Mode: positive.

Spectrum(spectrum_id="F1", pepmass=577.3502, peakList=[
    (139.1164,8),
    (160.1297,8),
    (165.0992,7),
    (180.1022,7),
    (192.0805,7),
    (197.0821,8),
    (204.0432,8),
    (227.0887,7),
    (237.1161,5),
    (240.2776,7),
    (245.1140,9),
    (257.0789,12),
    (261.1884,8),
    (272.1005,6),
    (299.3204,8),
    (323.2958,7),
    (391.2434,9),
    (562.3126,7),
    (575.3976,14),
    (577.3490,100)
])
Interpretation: Ion formula probably C34H50NaO6+. Another ion of the same compound would help confirm this. Retention time: 6.5 min.

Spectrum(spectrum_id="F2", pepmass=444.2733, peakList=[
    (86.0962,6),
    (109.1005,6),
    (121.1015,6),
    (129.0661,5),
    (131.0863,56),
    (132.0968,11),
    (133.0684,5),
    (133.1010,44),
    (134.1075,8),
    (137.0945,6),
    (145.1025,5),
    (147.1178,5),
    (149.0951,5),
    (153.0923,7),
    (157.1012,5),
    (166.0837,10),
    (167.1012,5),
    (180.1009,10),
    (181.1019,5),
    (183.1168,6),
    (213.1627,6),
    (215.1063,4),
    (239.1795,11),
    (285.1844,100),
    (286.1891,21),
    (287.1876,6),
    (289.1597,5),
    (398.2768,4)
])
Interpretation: Ion formula probably C26H38NO5+. A better scan would help confirm this. Confidence 0.78. Retention time: 2.9 min.
Peaks: 86.0962 = C5H12N+ | 109.1005 = C8H13+ | 121.1015 = C9H13+ | 131.0863 = C10H11+ | 133.1010 = C10H13+ | 145.1025 = C11H13+ | 147.1178 = C11H15+ | 149.0951 = C10H13O+ | 153.0923 = C9H13O2+ | 157.1012 = C12H13+ | 180.1009 = C10H14NO2+ | 181.1019 = C14H13+ | 183.1168 = C14H15+ | 213.1627 = C16H21+ | 215.1063 = C14H15O2+ | 239.1795 = C18H23+ | 285.1844 = C19H25O2+ loss of C7H13NO3

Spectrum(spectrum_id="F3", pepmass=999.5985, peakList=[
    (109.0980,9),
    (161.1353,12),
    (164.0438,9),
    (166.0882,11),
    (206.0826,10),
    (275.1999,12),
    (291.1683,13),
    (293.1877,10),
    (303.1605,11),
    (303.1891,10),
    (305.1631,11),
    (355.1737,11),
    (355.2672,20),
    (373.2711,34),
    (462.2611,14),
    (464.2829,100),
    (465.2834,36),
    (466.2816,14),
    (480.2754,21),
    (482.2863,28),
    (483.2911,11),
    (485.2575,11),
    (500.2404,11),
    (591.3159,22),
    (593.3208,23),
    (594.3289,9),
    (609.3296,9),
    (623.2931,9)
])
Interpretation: Ion formula probably C52H91N2O12S2+. Confidence 0.74. Retention time: 2.4 min.
Candidates for C26H45NO6S [2M+H]+, with the chance of each: CC(CCC(=O)O)C1CCC2C3C(O)CC4CC(NCCS(=O)(=O)O)CCC4(C)C3CCC12C 0.11 | other 0.89
Peaks: 161.1353 = C9H21S+ | 206.0826 = C11H12NO3+ | 275.1999 = C18H27O2+ | 303.1891 = C18H27N2S+ | 355.2672 = C21H39O2S+ | 593.3208 = C29H53O8S2+

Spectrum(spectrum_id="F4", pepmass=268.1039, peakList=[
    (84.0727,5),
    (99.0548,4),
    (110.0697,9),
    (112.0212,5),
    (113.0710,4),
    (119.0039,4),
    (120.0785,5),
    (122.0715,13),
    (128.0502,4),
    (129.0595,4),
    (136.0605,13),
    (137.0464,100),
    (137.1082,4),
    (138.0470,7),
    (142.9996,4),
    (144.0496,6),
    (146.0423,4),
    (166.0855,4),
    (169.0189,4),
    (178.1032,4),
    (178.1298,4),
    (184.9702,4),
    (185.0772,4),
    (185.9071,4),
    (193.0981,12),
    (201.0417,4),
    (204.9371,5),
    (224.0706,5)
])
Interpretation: Likely formula C10H13N5O4 ([M+H]+, ion C10H14N5O4+). Confidence 0.81. Retention time: 0.6 min.
Peaks: 122.0715 = C6H8N3+ loss of C4H6N2O4 | 136.0605 = C4H10NO4+ loss of C6H4N4 | 137.0464 = C5H5N4O+ loss of C5H9NO3

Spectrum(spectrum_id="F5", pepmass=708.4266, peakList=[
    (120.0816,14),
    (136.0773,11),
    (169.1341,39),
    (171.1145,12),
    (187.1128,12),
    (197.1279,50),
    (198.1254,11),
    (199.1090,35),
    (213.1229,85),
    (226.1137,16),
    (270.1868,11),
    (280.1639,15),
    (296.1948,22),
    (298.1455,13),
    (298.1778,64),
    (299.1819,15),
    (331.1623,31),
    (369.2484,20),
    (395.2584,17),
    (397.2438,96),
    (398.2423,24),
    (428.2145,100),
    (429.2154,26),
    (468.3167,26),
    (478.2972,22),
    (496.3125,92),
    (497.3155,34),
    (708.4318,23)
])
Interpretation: Likely CC(C)C(NC(=O)C(NC(=O)C1CCCN1C(=O)C(N)C(C)O)C(C)C)C(=O)NC(C(=O)N1CCCC1C(=O)N1CCCC1C(=O)O)C(C)C or a close isomer (C34H57N7O9, [M+H]+). Confidence 0.74. Retention time: 1.9 min.
Candidates for C34H57N7O9 [M+H]+, with the chance of each: CC(C)C(NC(=O)C(NC(=O)C1CCCN1C(=O)C(N)C(C)O)C(C)C)C(=O)NC(C(=O)N1CCCC1C(=O)N1CCCC1C(=O)O)C(C)C 0.74 | other 0.26
Peaks: 120.0816 = C8H10N+ | 169.1341 = C9H17N2O+ | 187.1128 = C13H15O+ | 197.1279 = C10H17N2O2+ | 199.1090 = C9H15N2O3+ | 213.1229 = C10H17N2O3+ | 226.1137 = C5H16N5O5+ | 331.1623 = C13H23N4O6+ | 428.2145 = C18H30N5O7+ | 478.2972 = C19H40N7O7+ | 708.4318 = C34H58N7O9+ (precursor)

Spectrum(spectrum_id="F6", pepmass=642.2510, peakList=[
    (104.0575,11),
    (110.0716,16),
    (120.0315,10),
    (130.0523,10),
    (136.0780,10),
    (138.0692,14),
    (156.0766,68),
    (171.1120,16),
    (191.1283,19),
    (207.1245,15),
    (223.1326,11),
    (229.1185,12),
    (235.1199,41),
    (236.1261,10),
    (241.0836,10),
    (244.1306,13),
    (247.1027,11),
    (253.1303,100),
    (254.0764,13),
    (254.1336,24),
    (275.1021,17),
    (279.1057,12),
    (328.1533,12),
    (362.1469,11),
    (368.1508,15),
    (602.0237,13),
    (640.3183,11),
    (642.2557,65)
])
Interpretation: Ion formula probably C29H36N7O10+. Confidence 0.56. Retention time: 1.7 min.
Candidates for C29H35N7O10 [M+H]+, with the chance of each: O=C(O)CC(NC(=O)C1CCC(=O)N1)C(=O)NC(Cc1ccc(O)cc1)C(=O)N1CCCC1C(=O)NC(Cc1cnc[nH]1)C(=O)O (in silico) 0.12 | other 0.88
Peaks: 110.0716 = C5H8N3+ | 130.0523 = C8H6N2+• | 156.0766 = C6H10N3O2+ | 223.1326 = C13H19O3+ | 235.1199 = C11H15N4O2+ | 254.0764 = C10H12N3O5+ | 275.1021 = C14H15N2O4+ | 642.2557 = C29H36N7O10+ (precursor)

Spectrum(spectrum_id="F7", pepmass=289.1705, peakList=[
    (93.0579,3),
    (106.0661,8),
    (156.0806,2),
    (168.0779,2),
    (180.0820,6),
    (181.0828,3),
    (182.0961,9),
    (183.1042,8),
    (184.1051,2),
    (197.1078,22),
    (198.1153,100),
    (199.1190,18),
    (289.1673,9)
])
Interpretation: Tentatively DTPD, Cc1ccccc1Nc1ccc(Nc2ccccc2C)cc1 (C20H20N2, [M+H]+). Confidence 0.68. Retention time: 4.5 min.
Candidates for C20H20N2 [M+H]+, with the chance of each: DTPD, Cc1ccccc1Nc1ccc(Nc2ccccc2C)cc1 0.68 | 1-N,4-N-bis(4-methylphenyl)benzene-1,4-diamine, Cc1ccc(Nc2ccc(Nc3ccc(C)cc3)cc2)cc1 0.08 | 1-N,4-N-bis(3-methylphenyl)benzene-1,4-diamine, Cc1cccc(Nc2ccc(Nc3cccc(C)c3)cc2)c1 0.03 | other 0.21
Peaks: 106.0661 = C7H8N+ loss of C13H13N | 180.0820 = C13H10N+ loss of C7H11N | 182.0961 = C13H12N+ loss of C7H9N | 197.1078 = C13H13N2+ loss of C7H8 | 198.1153 = C13H14N2+• | 289.1673 = C20H21N2+ (precursor)

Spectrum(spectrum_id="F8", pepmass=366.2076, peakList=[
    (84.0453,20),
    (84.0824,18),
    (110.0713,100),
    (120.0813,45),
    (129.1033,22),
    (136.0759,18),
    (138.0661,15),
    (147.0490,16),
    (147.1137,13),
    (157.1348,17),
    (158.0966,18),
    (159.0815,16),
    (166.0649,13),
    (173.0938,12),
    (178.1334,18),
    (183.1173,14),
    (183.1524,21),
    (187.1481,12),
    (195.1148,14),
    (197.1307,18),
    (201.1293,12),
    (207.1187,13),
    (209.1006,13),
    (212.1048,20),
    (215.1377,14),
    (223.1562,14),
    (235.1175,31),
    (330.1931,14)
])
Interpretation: Fragments with one fitting formula: 158.0966 C11H12N+, 157.1348 C8H17N2O+, 129.1033 C6H13N2O+, 120.0813 C8H10N+, 84.0453 C4H6NO+. Retention time: 1.8 min.

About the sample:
Organism or sample type: Mus musculus
MS platform: impact
Study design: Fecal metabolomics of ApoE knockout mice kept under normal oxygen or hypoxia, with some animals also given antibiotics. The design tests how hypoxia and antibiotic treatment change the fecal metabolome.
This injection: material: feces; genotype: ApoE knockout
Dataset: ApoE-Knockout Mice Hypoxia Antibiotics
